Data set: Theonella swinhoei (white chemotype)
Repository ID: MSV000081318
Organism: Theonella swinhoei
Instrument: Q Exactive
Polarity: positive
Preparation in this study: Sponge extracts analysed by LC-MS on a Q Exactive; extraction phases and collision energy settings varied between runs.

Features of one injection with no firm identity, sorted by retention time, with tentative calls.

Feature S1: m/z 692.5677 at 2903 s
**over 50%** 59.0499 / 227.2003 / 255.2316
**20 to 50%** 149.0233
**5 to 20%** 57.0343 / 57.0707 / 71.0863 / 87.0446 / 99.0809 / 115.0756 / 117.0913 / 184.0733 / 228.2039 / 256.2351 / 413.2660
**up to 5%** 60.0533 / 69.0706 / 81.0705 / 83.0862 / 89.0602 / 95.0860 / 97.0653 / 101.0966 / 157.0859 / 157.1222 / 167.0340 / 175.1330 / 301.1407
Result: Low-mass fragments fit 117.0913 C6H13O2+, 115.0756 C6H11O2+, 99.0809 C6H11O+, 87.0446 C4H7O2+, 71.0863 C5H11+, 59.0499 C3H7O+, 57.0707 C4H9+, 57.0343 C3H5O+. No confident formula. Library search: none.

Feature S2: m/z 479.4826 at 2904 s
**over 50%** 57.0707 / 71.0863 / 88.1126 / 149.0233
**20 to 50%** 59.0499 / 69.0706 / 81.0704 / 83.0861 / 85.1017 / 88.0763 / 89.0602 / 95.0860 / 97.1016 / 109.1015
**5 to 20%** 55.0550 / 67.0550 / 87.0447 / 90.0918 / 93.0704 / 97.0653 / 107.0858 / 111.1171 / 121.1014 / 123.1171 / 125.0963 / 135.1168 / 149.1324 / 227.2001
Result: Low-mass fragments fit 135.1168 C10H15+, 125.0963 C8H13O+, 123.1171 C9H15+, 121.1014 C9H13+, 111.1171 C8H15+, 109.1015 C8H13+, 107.0858 C8H11+, 97.1016 C7H13+, 97.0653 C6H9O+, 95.0860 C7H11+, 93.0704 C7H9+, 90.0918 C4H12NO+, 89.0602 C4H9O2+, 88.1126 C5H14N+, 88.0763 C4H10NO+, 87.0447 C4H7O2+, 85.1017 C6H13+, 83.0861 C6H11+, 81.0704 C6H9+, 71.0863 C5H11+, 69.0706 C5H9+, 67.0550 C5H7+, 59.0499 C3H7O+, 57.0707 C4H9+, 55.0550 C4H7+. Commonly read as 89.0602 (polyethylene glycol unit), though other structures fit. No confident formula. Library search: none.

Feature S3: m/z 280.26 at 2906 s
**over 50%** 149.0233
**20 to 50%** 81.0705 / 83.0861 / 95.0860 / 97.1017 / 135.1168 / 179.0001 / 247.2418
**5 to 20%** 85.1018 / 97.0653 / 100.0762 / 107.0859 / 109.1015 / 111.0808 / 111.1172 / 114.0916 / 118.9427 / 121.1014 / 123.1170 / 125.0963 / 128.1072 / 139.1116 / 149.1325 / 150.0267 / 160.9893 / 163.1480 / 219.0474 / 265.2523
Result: Low-mass fragments fit 85.1018 C6H13+. No confident formula. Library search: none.

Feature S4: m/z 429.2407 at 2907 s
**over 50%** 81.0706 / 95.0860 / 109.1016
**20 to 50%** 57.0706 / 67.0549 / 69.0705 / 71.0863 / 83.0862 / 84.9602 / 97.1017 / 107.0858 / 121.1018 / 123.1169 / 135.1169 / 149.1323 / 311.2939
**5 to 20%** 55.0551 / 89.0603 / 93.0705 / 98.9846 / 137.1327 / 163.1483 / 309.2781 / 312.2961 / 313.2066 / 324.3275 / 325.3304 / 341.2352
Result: Low-mass fragments fit 163.1483 C12H19+, 137.1327 C10H17+, 135.1169 C10H15+, 123.1169 C9H15+, 121.1018 C9H13+, 109.1016 C8H13+, 107.0858 C8H11+, 97.1017 C7H13+, 95.0860 C7H11+, 93.0705 C7H9+, 89.0603 C4H9O2+, 83.0862 C6H11+, 81.0706 C6H9+, 71.0863 C5H11+, 69.0705 C5H9+, 67.0549 C5H7+, 57.0706 C4H9+. No confident formula. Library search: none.

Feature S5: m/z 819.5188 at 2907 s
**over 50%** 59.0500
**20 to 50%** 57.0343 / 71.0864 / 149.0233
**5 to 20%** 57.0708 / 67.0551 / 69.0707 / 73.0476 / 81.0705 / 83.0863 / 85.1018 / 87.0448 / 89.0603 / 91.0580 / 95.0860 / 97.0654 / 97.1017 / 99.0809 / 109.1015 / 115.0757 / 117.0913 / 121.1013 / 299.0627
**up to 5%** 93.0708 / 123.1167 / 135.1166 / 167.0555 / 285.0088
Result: Low-mass fragments fit 121.1013 C9H13+, 117.0913 C6H13O2+, 115.0757 C6H11O2+, 109.1015 C8H13+, 99.0809 C6H11O+, 97.1017 C7H13+, 97.0654 C6H9O+, 95.0860 C7H11+, 89.0603 C4H9O2+, 87.0448 C4H7O2+, 85.1018 C6H13+, 83.0863 C6H11+, 81.0705 C6H9+, 71.0864 C5H11+, 69.0707 C5H9+, 59.0500 C3H7O+, 57.0343 C3H5O+. No confident formula. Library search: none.

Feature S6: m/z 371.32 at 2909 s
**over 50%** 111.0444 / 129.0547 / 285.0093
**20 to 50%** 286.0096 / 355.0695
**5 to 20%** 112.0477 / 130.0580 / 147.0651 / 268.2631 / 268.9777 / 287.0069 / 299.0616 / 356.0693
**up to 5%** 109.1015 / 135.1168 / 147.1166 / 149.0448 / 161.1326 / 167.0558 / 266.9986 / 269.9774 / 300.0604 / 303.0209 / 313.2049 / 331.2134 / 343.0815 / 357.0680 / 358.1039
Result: Likely siloxane background ion. This scan alone may not settle the call. Confidence 0.93.

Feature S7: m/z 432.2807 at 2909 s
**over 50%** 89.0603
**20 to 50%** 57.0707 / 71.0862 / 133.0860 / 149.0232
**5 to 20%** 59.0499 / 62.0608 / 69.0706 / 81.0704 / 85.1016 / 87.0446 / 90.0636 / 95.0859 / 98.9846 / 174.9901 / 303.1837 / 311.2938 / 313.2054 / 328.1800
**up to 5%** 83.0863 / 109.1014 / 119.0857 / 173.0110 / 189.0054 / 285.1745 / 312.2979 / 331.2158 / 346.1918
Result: Low-mass fragments fit 95.0859 C7H11+, 89.0603 C4H9O2+, 87.0446 C4H7O2+, 85.1016 C6H13+, 81.0704 C6H9+, 71.0862 C5H11+, 69.0706 C5H9+, 62.0608 C2H8NO+, 59.0499 C3H7O+, 57.0707 C4H9+. Commonly read as 89.0603 (polyethylene glycol unit), though other structures fit. No confident formula. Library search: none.

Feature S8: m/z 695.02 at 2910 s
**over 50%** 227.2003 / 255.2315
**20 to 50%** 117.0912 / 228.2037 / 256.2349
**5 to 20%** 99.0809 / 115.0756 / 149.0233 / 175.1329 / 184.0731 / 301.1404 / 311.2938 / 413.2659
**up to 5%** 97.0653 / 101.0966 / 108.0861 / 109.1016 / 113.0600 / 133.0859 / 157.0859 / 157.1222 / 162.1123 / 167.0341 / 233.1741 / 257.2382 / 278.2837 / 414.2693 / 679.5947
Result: Low-mass fragments fit 117.0912 C6H13O2+, 115.0756 C6H11O2+, 99.0809 C6H11O+. No confident formula. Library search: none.

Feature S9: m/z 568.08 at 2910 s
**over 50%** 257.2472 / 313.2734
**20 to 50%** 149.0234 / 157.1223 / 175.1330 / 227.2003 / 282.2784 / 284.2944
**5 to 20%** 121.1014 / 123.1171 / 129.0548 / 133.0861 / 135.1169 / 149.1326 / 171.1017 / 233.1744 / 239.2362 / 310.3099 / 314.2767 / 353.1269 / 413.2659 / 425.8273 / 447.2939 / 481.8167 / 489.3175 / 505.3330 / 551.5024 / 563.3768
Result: Low-mass fragments fit 149.1326 C11H17+, 135.1169 C10H15+, 133.0861 C6H13O3+, 129.0548 C6H9O3+, 123.1171 C9H15+, 121.1014 C9H13+. Commonly read as 133.0861 (polyethylene glycol unit), though other structures fit. No confident formula. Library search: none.

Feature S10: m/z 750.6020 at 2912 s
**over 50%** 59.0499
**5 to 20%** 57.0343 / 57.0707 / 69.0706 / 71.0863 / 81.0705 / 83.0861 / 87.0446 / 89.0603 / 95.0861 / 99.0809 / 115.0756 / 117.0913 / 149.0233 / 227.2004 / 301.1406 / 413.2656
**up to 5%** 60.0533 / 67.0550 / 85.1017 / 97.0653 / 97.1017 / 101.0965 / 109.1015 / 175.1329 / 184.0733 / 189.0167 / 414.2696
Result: Low-mass fragments fit 117.0913 C6H13O2+, 115.0756 C6H11O2+, 99.0809 C6H11O+, 95.0861 C7H11+, 89.0603 C4H9O2+, 87.0446 C4H7O2+, 83.0861 C6H11+, 81.0705 C6H9+, 71.0863 C5H11+, 69.0706 C5H9+, 59.0499 C3H7O+, 57.0707 C4H9+, 57.0343 C3H5O+. No confident formula. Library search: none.

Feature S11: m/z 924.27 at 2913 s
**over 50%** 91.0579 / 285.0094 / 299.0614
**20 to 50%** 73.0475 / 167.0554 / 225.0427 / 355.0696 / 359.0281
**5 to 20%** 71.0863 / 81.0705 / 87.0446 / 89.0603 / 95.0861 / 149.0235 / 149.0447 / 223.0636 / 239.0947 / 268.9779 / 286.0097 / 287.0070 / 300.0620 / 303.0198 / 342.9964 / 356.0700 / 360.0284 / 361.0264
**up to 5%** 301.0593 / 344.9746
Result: Likely siloxane background ion. Confidence 0.95.

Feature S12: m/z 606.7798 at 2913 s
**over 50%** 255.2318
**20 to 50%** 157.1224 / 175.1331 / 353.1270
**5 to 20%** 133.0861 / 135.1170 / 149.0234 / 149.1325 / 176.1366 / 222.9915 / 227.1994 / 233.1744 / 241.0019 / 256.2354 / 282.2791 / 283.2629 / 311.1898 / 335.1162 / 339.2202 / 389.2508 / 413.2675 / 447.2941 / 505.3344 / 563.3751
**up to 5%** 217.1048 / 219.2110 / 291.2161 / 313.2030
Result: Low-mass fragments fit 149.1325 C11H17+, 135.1170 C10H15+, 133.0861 C6H13O3+. Commonly read as 133.0861 (polyethylene glycol unit), though other structures fit. No confident formula. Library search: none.

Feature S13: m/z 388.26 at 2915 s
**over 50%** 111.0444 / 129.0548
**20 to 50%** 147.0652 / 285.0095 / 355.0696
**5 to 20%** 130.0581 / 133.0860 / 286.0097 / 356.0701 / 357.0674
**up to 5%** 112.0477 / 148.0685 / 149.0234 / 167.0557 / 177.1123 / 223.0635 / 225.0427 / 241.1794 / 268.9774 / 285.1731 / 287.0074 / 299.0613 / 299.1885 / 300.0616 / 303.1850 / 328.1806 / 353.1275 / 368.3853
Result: Low-mass fragments fit 129.0548 C6H9O3+, 111.0444 C6H7O2+. No confident formula. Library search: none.

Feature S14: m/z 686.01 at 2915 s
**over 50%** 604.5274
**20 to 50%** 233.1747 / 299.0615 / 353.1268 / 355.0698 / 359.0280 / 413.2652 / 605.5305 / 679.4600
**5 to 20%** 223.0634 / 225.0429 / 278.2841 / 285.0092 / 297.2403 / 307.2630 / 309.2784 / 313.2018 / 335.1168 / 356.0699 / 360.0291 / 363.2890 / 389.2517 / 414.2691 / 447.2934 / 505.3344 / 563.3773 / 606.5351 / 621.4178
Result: Likely siloxane background ion. This scan alone may not settle the call. Confidence 0.93.

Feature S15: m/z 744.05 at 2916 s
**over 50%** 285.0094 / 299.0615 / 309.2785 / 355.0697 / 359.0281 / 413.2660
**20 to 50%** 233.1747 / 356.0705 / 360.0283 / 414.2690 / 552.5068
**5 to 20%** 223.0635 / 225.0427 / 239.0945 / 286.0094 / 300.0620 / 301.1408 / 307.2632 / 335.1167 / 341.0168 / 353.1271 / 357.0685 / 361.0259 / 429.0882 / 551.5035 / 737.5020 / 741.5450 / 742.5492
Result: Likely siloxane background ion. Confidence 0.95.

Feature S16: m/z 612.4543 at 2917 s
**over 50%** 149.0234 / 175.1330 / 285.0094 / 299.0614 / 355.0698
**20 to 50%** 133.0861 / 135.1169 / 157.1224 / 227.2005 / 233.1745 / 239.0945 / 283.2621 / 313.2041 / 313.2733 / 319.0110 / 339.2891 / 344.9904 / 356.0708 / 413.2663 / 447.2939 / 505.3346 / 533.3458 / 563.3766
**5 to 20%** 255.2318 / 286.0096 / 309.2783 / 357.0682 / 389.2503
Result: Low-mass fragments fit 135.1169 C10H15+. No confident formula. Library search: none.

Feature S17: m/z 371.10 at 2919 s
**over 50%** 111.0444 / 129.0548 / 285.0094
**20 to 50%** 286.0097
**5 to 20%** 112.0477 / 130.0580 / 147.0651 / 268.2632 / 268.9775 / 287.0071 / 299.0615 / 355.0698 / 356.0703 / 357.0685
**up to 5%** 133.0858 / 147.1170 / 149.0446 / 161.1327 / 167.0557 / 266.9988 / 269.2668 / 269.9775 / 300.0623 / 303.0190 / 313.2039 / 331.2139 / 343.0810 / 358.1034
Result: Likely siloxane background ion. This scan alone may not settle the call. Confidence 0.91.

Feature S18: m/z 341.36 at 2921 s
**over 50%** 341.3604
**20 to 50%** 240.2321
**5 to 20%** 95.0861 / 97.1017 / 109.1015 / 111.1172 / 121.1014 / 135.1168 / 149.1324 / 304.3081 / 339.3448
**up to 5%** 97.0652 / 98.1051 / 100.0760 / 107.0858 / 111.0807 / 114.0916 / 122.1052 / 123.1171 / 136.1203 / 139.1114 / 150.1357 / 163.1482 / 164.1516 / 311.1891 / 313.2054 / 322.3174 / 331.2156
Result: Low-mass fragments fit 135.1168 C10H15+, 123.1171 C9H15+, 121.1014 C9H13+, 114.0916 C6H12NO+, 111.1172 C8H15+, 111.0807 C7H11O+, 109.1015 C8H13+, 107.0858 C8H11+, 100.0760 C5H10NO+, 97.1017 C7H13+, 97.0652 C6H9O+, 95.0861 C7H11+. No confident formula. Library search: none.

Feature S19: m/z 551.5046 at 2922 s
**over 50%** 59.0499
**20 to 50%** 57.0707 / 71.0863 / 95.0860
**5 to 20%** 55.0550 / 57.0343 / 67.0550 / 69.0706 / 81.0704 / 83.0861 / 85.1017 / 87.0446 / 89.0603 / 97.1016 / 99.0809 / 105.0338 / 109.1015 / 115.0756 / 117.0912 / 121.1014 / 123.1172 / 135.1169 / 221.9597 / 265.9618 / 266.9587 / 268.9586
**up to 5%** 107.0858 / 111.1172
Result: Low-mass fragments fit 135.1169 C10H15+, 123.1172 C9H15+, 121.1014 C9H13+, 117.0912 C6H13O2+, 115.0756 C6H11O2+, 109.1015 C8H13+, 99.0809 C6H11O+, 97.1016 C7H13+, 95.0860 C7H11+, 89.0603 C4H9O2+, 87.0446 C4H7O2+, 85.1017 C6H13+, 83.0861 C6H11+, 81.0704 C6H9+, 71.0863 C5H11+, 69.0706 C5H9+, 67.0550 C5H7+, 59.0499 C3H7O+, 57.0707 C4H9+, 57.0343 C3H5O+, 55.0550 C4H7+. No confident formula. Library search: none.
